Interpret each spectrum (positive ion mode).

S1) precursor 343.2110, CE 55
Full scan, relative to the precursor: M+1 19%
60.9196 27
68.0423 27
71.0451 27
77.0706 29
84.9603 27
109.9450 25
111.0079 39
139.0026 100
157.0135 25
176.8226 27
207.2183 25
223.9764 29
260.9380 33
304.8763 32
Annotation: Ion formula probably C18H31O6+. This scan alone may not settle the call. Much of the strong signal is not assigned to this ion. It comes off at 19.9 min.

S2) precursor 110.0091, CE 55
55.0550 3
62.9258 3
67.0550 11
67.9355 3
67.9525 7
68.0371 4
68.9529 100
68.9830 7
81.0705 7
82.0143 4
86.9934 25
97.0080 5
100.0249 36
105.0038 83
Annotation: Not annotated. The spectrum may be mixed. It comes off at 19.1 min.

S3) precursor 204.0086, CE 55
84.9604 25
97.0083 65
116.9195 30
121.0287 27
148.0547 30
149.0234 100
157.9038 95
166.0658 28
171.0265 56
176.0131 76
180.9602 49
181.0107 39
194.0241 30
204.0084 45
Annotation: Unassigned. The spectrum may be mixed. It comes off at 19.7 min.

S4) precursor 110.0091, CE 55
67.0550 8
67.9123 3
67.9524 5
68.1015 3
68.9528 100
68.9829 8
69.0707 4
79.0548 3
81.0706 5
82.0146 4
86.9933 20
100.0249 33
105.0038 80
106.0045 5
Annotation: Unassigned. The spectrum may be mixed. It comes off at 19.9 min.

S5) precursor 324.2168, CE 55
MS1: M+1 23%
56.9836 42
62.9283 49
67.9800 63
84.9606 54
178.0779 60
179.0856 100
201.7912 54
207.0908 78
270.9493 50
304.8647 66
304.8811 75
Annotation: Ion formula probably C18H30NO4+. This scan alone may not settle the call. Much of the strong signal is not assigned to this ion. It comes off at 19.8 min.

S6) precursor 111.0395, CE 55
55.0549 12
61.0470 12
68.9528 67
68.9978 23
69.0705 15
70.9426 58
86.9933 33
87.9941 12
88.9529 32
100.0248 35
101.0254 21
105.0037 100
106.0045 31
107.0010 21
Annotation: No annotation. It comes off at 19.8 min.

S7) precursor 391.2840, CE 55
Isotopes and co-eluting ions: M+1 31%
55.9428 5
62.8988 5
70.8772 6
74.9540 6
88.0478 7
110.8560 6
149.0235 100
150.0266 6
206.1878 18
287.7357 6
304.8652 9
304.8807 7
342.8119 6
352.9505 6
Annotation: Ion formula probably C24H39O4+. Likely class: Benzene and substituted derivatives. (p = 0.59). It comes off at 19.7 min.
Peak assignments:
- m/z 149.0235 C8H5O3+

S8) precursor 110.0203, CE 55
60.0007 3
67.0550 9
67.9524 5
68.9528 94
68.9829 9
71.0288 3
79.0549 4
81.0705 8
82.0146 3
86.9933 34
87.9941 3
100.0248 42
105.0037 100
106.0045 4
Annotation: Unknown. The spectrum may be mixed. It comes off at 19.3 min.

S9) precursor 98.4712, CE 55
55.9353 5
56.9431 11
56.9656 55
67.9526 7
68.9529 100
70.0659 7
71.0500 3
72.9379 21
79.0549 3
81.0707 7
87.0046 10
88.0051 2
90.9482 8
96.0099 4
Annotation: Not annotated. The spectrum may be mixed. It comes off at 19.4 min.

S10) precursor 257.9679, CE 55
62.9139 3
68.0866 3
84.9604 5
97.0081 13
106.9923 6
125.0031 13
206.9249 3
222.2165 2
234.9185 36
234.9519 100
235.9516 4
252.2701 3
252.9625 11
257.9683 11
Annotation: Likely inorganic or metal-containing ion. (p = 0.80). It comes off at 19.1 min.

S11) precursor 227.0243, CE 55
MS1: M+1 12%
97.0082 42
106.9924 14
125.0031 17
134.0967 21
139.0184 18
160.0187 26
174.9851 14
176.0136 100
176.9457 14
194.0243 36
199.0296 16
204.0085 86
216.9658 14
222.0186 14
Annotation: Neutral losses: CO to 199.0296. It comes off at 19.5 min.

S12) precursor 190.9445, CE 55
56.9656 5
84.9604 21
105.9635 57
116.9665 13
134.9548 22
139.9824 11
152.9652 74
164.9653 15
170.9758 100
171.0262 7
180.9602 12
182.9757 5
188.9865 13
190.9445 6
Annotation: Likely inorganic or metal-containing ion. (p = 0.80) The spectrum may be mixed. It comes off at 19.4 min.

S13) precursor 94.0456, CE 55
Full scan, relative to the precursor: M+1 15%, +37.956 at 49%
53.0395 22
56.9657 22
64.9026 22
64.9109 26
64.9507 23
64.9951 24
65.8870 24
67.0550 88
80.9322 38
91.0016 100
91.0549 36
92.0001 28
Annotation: Unknown. It comes off at 19.7 min.

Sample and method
Organism or sample type: Bacteroides fragilis
Mass spectrometer: Thermo Q-Exactive HF
Method: Fmoc-derivatization-LC-HRMS
Treatment: 13C-labelled inulin tracer
Time: 24 h
Strain: ATCC 25285
Material: microbial cells
Data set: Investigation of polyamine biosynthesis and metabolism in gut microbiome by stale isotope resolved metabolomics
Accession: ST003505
